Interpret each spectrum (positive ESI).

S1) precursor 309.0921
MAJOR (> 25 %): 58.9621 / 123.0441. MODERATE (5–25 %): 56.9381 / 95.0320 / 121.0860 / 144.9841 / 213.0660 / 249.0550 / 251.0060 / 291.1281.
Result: No annotation. Elutes at 10.0 min.

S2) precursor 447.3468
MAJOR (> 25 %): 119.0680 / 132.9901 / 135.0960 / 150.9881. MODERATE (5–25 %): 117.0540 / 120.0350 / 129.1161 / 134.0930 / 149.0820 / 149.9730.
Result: No confident match or formula. Elutes at 10.1 min.

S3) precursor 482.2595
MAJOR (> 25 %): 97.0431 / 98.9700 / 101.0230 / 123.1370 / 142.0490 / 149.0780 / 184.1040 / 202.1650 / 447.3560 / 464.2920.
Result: No confident match or formula. Elutes at 10.1 min.

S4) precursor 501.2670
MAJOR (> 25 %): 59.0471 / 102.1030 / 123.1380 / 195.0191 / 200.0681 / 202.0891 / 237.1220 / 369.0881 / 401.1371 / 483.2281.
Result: Unknown. Elutes at 9.9 min.

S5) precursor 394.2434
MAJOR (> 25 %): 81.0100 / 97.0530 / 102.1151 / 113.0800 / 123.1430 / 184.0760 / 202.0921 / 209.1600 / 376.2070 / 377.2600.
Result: Unassigned. Elutes at 10.0 min.

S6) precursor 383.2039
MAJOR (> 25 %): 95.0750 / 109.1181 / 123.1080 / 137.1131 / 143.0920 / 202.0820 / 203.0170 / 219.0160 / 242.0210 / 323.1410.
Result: Unassigned. Elutes at 9.9 min.

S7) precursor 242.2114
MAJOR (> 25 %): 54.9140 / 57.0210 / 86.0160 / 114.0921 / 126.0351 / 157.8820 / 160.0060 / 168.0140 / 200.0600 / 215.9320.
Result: Best ion formula, uncertain: C14H28NO2+. Elutes at 10.3 min.

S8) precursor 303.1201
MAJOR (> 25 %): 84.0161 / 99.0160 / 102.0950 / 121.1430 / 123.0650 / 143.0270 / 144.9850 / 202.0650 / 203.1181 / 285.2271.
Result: Best ion formula, uncertain: C15H20NaO5+. Elutes at 10.1 min.

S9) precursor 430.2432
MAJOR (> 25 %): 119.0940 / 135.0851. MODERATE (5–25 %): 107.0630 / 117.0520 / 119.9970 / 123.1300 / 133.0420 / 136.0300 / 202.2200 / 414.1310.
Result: Best ion formula, uncertain: C21H36NO8+. Elutes at 9.9 min.

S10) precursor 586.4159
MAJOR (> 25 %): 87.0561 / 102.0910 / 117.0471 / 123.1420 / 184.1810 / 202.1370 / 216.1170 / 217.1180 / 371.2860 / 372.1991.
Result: Unassigned. Elutes at 10.1 min.

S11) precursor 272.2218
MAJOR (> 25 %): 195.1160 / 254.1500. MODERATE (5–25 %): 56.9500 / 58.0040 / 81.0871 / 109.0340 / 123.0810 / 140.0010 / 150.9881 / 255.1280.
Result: Best ion formula, uncertain: C15H30NO3+. Much of the strong signal is not assigned to this ion. Elutes at 10.2 min.

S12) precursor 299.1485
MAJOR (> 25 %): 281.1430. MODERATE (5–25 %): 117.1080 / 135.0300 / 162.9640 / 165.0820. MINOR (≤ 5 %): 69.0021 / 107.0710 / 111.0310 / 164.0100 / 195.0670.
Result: Best ion formula, uncertain: C15H23O6+. Another ion of the same compound would help confirm this. Much of the strong signal is not assigned to this ion. Elutes at 9.9 min.

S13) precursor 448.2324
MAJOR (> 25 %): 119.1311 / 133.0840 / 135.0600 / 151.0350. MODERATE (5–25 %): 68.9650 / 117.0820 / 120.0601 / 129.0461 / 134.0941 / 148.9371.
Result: Best ion formula, uncertain: C24H34NO7+. A better scan would help confirm this. Much of the strong signal is not assigned to this ion. Elutes at 9.9 min.

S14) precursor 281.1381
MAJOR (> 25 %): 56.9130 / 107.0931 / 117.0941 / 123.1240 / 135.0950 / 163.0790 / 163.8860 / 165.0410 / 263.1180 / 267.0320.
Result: No confident match or formula. Elutes at 10.0 min.

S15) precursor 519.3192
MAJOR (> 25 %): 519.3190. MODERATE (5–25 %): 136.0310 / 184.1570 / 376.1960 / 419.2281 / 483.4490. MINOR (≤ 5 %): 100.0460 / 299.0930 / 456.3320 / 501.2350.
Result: No annotation. Elutes at 9.9 min.

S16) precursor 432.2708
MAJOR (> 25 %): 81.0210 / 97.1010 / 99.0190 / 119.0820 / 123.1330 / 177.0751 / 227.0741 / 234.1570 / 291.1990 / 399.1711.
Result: Not annotated. Elutes at 10.0 min.

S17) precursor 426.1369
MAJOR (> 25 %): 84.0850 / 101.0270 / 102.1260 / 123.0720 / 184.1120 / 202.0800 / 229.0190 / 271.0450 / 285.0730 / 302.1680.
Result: No confident match or formula. Elutes at 9.9 min.

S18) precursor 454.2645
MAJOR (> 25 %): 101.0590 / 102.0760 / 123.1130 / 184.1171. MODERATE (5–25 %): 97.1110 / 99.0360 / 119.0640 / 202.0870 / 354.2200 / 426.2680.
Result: Losses from the precursor: CO to 426.2680. Elutes at 9.9 min.

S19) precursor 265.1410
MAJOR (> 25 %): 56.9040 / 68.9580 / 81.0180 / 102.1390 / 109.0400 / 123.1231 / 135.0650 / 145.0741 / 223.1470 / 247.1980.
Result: Unknown. Elutes at 10.0 min.

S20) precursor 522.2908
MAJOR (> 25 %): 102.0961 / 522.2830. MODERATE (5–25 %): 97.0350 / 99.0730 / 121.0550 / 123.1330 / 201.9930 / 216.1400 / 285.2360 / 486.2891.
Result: No annotation. Elutes at 9.9 min.

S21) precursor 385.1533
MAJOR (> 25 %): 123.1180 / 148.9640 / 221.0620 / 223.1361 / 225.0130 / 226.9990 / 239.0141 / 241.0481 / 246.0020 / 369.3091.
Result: No confident match or formula. Elutes at 10.2 min.

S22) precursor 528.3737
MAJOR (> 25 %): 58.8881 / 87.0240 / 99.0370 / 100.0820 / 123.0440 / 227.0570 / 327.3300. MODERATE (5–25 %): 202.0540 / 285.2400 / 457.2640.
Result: Not annotated. Elutes at 9.9 min.

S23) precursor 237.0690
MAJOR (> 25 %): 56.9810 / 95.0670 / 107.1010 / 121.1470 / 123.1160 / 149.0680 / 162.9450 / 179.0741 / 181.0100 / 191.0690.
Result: Unassigned. Elutes at 9.9 min.

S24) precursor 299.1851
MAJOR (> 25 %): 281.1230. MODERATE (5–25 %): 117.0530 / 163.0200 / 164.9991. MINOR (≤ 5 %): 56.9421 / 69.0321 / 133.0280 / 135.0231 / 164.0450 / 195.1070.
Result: Best ion formula, uncertain: C16H27O5+. Another ion of the same compound would help confirm this. Much of the strong signal is not assigned to this ion. Elutes at 10.3 min.

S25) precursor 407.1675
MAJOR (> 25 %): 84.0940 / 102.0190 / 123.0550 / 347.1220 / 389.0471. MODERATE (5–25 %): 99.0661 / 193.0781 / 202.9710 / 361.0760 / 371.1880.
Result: Unassigned. Elutes at 10.3 min.

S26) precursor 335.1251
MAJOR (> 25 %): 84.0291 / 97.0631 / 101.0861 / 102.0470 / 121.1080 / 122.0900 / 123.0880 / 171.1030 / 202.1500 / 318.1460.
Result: No annotation. Elutes at 10.1 min.

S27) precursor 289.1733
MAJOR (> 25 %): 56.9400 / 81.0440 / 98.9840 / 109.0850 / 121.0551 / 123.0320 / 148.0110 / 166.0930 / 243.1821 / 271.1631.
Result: Losses from the precursor: H2O to 271.1631. Elutes at 10.2 min.

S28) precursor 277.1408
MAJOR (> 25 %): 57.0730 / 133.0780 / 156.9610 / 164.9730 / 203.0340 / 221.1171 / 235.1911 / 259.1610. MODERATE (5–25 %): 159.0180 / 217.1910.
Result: No annotation. Elutes at 10.0 min.

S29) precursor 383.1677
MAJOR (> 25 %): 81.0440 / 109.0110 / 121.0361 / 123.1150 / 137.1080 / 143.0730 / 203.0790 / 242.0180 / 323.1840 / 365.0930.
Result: Unknown. Elutes at 10.2 min.

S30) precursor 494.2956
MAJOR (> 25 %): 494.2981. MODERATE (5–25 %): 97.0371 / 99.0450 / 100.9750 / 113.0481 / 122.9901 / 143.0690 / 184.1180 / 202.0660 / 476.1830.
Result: Not annotated. Elutes at 9.9 min.

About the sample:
Sample origin: Homo sapiens
MS platform: Orbitrap Eclipse
Study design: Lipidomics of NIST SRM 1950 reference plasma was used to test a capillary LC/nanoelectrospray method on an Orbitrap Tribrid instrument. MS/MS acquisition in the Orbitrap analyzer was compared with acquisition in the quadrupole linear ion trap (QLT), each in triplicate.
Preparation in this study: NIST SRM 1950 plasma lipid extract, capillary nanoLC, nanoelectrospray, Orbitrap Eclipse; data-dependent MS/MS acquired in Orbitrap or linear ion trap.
Method: MS/MS in quadrupole linear ion trap
Material: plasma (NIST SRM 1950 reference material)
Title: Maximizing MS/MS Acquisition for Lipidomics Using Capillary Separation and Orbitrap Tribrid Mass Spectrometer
